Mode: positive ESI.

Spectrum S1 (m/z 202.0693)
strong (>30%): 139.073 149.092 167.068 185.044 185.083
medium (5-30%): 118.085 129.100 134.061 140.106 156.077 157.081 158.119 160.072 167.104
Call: Neutral losses: NH3 to 185.044. By mass alone: 118.085 C5H12NO2+. Retention 2.1 min.

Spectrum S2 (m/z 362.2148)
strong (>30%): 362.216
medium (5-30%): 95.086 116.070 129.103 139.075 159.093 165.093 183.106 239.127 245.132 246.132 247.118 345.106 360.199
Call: By mass alone: 129.103 C6H13N2O+, 116.070 C5H10NO2+, 95.086 C7H11+. Retention 2.1 min.

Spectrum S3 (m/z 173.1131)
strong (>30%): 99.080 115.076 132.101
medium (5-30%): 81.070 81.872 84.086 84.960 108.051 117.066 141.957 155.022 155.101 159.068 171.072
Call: No confident match or formula. Retention 2.1 min.

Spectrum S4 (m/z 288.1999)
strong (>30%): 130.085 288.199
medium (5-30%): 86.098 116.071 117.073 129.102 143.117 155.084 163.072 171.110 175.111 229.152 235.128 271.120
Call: By mass alone: 116.071 C5H10NO2+. Retention 2.0 min.

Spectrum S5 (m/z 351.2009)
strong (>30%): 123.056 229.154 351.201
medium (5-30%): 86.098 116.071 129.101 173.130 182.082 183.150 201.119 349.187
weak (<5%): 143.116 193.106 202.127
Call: Ion formula probably C17H27N4O4+. This scan alone may not settle the call. (p = 0.77). Retention 2.2 min.

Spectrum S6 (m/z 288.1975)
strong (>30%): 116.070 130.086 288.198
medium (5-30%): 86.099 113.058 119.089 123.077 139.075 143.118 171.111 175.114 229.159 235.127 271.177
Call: By mass alone: 116.070 C5H10NO2+. Retention 2.1 min.

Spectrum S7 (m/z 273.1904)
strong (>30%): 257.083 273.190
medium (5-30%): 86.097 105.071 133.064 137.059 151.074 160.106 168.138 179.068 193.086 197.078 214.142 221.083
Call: C12H25N4O3+; most likely C12H24N4O3 as [M+H]+. No structure assigned. This scan alone may not settle the call. (p = 0.91). Retention 2.2 min.
Chance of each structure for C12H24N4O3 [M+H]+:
CCC(C)C(NC(=O)CCCCNC(=N)N)C(=O)O (in silico) (0.11)
CC(C)CC(NC(=O)CCCCNC(=N)N)C(=O)O (in silico) (0.07)
not listed (0.82)

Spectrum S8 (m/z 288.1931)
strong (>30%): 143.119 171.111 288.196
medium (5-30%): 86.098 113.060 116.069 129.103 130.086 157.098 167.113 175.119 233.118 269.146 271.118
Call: By mass alone: 143.119 C7H15N2O+, 129.103 C6H13N2O+, 116.069 C5H10NO2+. Retention 2.1 min.

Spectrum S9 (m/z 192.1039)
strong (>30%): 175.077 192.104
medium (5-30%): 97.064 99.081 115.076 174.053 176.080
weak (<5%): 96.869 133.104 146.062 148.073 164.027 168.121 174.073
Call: Neutral losses: NH3 to 175.077. Ion formula probably C8H18NO2S+. This scan alone may not settle the call. (p = 0.77). Retention 2.1 min.

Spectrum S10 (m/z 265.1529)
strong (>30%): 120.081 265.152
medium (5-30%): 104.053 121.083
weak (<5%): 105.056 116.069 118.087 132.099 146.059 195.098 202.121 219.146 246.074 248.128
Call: Fragments: 120.081 C8H10N+, 118.087 C5H12NO2+. [M+H]+ of C14H20N2O3; probably Phenylalanylvaline, CC(C)C(NC(=O)C(N)Cc1ccccc1)C(=O)O or a near isomer. (p = 0.76). Retention 2.1 min.
Chance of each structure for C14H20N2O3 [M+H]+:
Phenylalanylvaline, CC(C)C(NC(=O)C(N)Cc1ccccc1)C(=O)O (0.76)
not listed (0.24)

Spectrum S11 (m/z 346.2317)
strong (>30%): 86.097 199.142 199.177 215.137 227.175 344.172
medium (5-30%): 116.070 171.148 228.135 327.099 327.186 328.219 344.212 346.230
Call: Ion formula probably C16H32N3O5+. Retention 2.1 min.

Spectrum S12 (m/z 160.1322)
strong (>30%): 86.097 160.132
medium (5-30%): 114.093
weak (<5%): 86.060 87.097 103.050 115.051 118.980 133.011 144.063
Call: Composition C8H18NO2+; not identified further. This scan alone may not settle the call. (p = 0.96). Retention 2.2 min.

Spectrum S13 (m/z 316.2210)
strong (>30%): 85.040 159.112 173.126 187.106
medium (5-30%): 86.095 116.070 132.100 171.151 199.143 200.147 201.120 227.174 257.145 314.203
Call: C15H30N3O4+; most likely C15H29N3O4 as [M+H]+. No structure assigned. This scan alone may not settle the call. (p = 0.71). Retention 2.2 min.

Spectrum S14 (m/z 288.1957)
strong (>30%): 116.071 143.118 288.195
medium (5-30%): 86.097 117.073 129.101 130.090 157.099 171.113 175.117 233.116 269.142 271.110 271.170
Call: Neutral losses: NH3 to 271.170. By mass alone: 116.071 C5H10NO2+. Retention 2.1 min.

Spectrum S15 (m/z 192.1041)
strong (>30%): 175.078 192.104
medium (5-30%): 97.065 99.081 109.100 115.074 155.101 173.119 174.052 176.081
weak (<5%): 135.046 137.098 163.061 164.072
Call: Neutral losses: NH3 to 175.078. Main product ions: 175.078 C8H15O2S+, 135.046 C5H11O2S+, 115.074 C6H11O2+, 109.100 C8H13+, 99.081 C6H11O+, 97.065 C6H9O+. Ion formula probably C8H18NO2S+. (p = 0.78). Retention 2.1 min.

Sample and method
Species: Mus musculus
MS platform: maXis
Run details: health: FVB, NASH driven HCC; strain: FVB; time: 5 months; extract: ethanol-water (9:1); antibiotics: none; material: feces; method: reverse phase C18, ESI positive, maXis Impact HD; treatment: high-fat diet
Title: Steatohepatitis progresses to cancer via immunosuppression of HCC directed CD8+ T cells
